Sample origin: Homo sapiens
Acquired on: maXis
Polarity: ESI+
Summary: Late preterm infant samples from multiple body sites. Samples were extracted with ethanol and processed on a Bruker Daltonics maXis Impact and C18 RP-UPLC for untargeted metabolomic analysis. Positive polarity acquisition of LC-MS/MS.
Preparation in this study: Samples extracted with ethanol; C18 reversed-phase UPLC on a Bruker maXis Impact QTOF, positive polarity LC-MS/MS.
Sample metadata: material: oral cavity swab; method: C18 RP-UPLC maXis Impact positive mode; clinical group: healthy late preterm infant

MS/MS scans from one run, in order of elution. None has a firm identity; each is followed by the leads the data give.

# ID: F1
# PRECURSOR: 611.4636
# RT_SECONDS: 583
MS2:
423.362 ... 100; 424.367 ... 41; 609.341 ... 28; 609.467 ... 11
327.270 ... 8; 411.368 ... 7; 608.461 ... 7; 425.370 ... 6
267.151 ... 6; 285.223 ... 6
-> Ion C39H63O5+, likely [M+H]+ of C39H62O5; structure open.
Peaks: m/z 423.362 C30H47O+ | m/z 411.368 C29H47O+ | m/z 327.270 C23H35O+ | m/z 285.223 C20H29O+

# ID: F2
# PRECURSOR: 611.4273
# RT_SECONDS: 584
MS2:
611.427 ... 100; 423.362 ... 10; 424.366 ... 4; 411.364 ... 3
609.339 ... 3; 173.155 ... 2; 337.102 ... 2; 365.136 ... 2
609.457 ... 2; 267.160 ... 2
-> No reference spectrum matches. Candidate ion formulas, none certain: C38H59O6+ (score 0.10, explains 53%).

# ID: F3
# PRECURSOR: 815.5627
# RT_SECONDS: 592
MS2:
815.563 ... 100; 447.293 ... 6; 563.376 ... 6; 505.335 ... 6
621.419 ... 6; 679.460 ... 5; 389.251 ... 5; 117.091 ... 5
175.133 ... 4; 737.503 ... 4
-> Tentative composition C46H81NaO8P+. Another ion of the same compound would help confirm this.

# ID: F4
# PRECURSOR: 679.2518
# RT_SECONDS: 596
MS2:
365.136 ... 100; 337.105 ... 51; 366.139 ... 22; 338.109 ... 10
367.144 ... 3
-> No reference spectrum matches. Candidate ion formulas, none certain: C40H39O10+ (score 0.13, explains 96%).

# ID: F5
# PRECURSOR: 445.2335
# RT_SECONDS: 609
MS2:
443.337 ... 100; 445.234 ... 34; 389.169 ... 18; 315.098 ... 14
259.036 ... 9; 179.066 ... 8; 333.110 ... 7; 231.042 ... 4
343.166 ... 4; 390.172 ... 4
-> Tentative composition C20H39NaO7P+. Much of the strong signal is not assigned to this ion.

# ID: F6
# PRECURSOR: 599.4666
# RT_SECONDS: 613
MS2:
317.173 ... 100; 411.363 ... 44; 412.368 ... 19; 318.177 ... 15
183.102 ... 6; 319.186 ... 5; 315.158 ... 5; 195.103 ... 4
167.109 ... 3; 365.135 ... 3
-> Tentative composition C38H63O5+.
Chance of each structure for C38H62O5 [M+H]+: CCC(CCC(C)C1CCC2C3C(=O)C=C4CC(OC(=O)CCCCCCCC(=O)O)CCC4(C)C3CCC12C)C(C)C (in silico): 15% | not listed: 85%
Peaks: m/z 411.363 C29H47O+ | m/z 317.173 C19H25O4+ | m/z 315.158 C19H23O4+ | m/z 183.102 C10H15O3+

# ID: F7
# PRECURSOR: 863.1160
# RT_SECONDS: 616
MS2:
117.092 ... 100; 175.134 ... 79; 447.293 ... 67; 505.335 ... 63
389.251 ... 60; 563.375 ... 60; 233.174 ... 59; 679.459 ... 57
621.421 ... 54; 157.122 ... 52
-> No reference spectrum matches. Formula: undetermined.

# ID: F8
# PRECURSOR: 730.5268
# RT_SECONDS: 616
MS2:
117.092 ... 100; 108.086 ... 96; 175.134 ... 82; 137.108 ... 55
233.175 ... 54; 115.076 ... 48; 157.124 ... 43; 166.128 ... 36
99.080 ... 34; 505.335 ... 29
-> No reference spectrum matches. Formula: undetermined.

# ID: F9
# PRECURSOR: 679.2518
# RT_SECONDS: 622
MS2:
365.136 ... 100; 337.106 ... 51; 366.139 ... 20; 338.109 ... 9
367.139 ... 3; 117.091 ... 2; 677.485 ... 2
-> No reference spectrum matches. Candidate ion formulas, none certain: C40H39O10+ (score 0.13, explains 92%).

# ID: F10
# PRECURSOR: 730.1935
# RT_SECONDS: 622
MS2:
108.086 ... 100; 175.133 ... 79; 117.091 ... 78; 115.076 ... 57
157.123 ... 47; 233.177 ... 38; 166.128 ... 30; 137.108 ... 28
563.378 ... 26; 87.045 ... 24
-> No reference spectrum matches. Formula: undetermined. Fragments with one fitting formula: 137.108 C8H13N2+, 87.045 C4H7O2+.

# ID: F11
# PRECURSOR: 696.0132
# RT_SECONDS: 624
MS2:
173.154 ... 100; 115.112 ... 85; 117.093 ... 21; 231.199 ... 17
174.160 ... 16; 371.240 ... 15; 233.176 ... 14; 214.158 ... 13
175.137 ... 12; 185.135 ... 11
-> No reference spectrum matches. Formula: undetermined. Fragments with one fitting formula: 174.160 C8H20N3O+, 117.093 C6H13O2+.

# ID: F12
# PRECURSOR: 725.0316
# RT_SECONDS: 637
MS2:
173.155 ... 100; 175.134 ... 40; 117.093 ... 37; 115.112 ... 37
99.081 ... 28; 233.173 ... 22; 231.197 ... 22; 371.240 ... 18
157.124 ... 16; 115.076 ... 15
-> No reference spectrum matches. Formula: undetermined.

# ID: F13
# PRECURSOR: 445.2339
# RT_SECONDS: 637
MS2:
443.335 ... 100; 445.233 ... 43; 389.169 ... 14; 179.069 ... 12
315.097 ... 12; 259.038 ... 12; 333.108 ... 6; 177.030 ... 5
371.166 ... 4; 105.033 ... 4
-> Tentative composition C20H39NaO7P+. Much of the strong signal is not assigned to this ion.

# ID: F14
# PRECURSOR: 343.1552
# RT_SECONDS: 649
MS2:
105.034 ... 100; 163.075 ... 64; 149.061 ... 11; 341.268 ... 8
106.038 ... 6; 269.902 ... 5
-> [M+H]+ of C20H22O5; best candidate, uncertain: Di(propylene glycol) dibenzoate, CC(COCC(C)OC(=O)c1ccccc1)OC(=O)c1ccccc1. Class: Benzene and substituted derivatives.
Chance of each structure for C20H22O5 [M+H]+: Di(propylene glycol) dibenzoate, CC(COCC(C)OC(=O)c1ccccc1)OC(=O)c1ccccc1: 59% | 2-(2-benzoyloxypropoxy)propyl benzoate, CC(COC(=O)c1ccccc1)OCC(C)OC(=O)c1ccccc1: 11% | 3-(3-benzoyloxypropoxy)propyl benzoate, O=C(OCCCOCCCOC(=O)c1ccccc1)c1ccccc1: 10% | 2-(1-benzoyloxypropan-2-yloxy)propyl benzoate, CC(COC(=O)c1ccccc1)OC(C)COC(=O)c1ccccc1: 9% | not listed: 11%
Peaks: m/z 163.075 C10H11O2+ | m/z 149.061 C9H9O2+ | m/z 105.034 C7H5O+

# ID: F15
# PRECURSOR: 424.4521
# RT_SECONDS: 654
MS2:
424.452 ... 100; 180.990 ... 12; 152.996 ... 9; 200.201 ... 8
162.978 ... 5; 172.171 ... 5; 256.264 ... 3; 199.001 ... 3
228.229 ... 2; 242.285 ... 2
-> Composition C28H58NO+; not identified further. A better scan would help confirm this.
